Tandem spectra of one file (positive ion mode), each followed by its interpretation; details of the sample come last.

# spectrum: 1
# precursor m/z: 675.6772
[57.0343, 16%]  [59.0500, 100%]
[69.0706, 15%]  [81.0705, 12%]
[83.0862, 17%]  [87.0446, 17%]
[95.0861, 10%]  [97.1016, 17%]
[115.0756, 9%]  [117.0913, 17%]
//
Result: Fragments with one fitting formula: 117.0913 C6H13O2+, 115.0756 C6H11O2+, 97.1016 C7H13+, 95.0861 C7H11+, 87.0446 C4H7O2+, 83.0862 C6H11+, 81.0705 C6H9+, 69.0706 C5H9+, 59.0500 C3H7O+. tR 45.8 min.

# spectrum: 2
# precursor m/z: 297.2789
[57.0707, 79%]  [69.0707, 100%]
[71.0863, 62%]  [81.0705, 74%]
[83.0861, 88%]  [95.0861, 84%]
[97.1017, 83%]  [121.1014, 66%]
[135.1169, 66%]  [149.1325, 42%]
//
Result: Fragments with one fitting formula: 97.1017 C7H13+, 95.0861 C7H11+, 83.0861 C6H11+, 81.0705 C6H9+, 71.0863 C5H11+, 69.0707 C5H9+. tR 45.8 min.

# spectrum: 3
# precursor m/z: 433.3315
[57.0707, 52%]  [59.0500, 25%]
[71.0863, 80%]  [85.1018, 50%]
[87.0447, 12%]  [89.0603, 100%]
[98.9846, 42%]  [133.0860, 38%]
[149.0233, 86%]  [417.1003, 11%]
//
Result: Fragments with one fitting formula: 89.0603 C4H9O2+, 87.0447 C4H7O2+, 85.1018 C6H13+, 71.0863 C5H11+, 59.0500 C3H7O+. Possible markers: 89.0603 (polyethylene glycol unit). tR 46.1 min.

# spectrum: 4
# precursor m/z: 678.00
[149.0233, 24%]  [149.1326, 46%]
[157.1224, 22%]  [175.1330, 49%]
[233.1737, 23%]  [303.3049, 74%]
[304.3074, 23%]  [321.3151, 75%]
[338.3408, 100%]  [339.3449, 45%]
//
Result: Unknown. tR 46.1 min.

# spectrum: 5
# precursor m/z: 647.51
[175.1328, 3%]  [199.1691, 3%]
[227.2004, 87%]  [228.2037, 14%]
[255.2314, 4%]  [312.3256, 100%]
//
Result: No annotation. tR 45.8 min.

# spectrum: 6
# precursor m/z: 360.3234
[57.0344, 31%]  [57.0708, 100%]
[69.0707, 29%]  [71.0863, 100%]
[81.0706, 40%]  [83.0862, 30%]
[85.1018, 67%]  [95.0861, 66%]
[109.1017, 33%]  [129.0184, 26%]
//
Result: Fragments with one fitting formula: 109.1017 C8H13+, 95.0861 C7H11+, 85.1018 C6H13+, 83.0862 C6H11+, 81.0706 C6H9+, 71.0863 C5H11+, 69.0707 C5H9+. tR 46.0 min.

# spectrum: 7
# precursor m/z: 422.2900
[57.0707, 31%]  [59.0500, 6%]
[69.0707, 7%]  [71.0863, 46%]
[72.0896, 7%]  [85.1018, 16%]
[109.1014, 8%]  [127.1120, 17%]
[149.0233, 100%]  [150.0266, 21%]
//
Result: Fragments with one fitting formula: 127.1120 C8H15O+, 109.1014 C8H13+, 85.1018 C6H13+, 71.0863 C5H11+, 69.0707 C5H9+. tR 45.9 min.

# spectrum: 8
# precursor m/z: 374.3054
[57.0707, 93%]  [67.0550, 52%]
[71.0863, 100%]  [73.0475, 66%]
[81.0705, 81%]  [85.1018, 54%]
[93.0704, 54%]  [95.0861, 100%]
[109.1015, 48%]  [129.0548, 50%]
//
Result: Fragments with one fitting formula: 129.0548 C6H9O3+, 109.1015 C8H13+, 95.0861 C7H11+, 93.0704 C7H9+, 85.1018 C6H13+, 81.0705 C6H9+, 71.0863 C5H11+, 67.0550 C5H7+. tR 45.9 min.

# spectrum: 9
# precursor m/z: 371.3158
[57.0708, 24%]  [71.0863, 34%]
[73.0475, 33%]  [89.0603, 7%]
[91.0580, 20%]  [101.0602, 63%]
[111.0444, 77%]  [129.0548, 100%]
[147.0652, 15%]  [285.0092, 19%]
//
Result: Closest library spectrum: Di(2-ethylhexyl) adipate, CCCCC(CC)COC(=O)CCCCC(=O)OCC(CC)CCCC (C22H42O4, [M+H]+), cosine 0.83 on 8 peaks; too weak to name it. Fragments with one fitting formula: 129.0548 C6H9O3+, 111.0444 C6H7O2+, 101.0602 C5H9O2+, 89.0603 C4H9O2+, 71.0863 C5H11+. tR 46.0 min.

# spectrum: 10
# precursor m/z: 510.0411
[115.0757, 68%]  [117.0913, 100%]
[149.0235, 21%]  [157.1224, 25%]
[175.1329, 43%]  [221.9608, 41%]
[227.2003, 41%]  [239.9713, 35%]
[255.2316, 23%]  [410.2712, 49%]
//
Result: Fragments with one fitting formula: 117.0913 C6H13O2+, 115.0757 C6H11O2+. tR 46.1 min.

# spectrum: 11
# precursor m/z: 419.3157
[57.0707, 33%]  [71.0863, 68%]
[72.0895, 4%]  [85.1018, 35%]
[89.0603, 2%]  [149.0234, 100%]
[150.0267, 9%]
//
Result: Fragments with one fitting formula: 85.1018 C6H13+, 71.0863 C5H11+. tR 46.0 min.

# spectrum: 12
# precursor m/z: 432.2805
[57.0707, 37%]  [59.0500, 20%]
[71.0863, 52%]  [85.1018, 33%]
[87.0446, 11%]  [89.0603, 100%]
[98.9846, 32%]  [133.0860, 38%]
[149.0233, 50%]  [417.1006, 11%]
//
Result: Fragments with one fitting formula: 89.0603 C4H9O2+, 87.0446 C4H7O2+, 85.1018 C6H13+, 71.0863 C5H11+, 59.0500 C3H7O+. Possible markers: 89.0603 (polyethylene glycol unit). tR 45.9 min.

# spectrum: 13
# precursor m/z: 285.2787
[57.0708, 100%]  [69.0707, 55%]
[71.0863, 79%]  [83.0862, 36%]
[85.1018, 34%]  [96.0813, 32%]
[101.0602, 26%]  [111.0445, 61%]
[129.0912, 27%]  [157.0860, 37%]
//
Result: Fragments with one fitting formula: 129.0912 C7H13O2+, 101.0602 C5H9O2+, 85.1018 C6H13+, 83.0862 C6H11+, 71.0863 C5H11+, 69.0707 C5H9+. tR 46.1 min.

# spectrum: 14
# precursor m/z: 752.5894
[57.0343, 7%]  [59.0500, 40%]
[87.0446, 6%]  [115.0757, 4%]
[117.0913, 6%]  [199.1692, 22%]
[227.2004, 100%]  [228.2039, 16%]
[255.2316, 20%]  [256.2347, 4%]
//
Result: Fragments with one fitting formula: 117.0913 C6H13O2+, 87.0446 C4H7O2+, 59.0500 C3H7O+. tR 46.1 min.

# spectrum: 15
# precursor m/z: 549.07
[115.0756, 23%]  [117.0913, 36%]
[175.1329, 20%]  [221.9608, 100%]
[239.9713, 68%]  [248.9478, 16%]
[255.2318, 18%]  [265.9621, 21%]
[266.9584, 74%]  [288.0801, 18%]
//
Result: Fragments with one fitting formula: 117.0913 C6H13O2+, 115.0756 C6H11O2+. tR 45.8 min.

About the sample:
Species: Theonella swinhoei
Mass spectrometer: Q Exactive
Material: whole sponge
Strain: yellow chemotype
Study: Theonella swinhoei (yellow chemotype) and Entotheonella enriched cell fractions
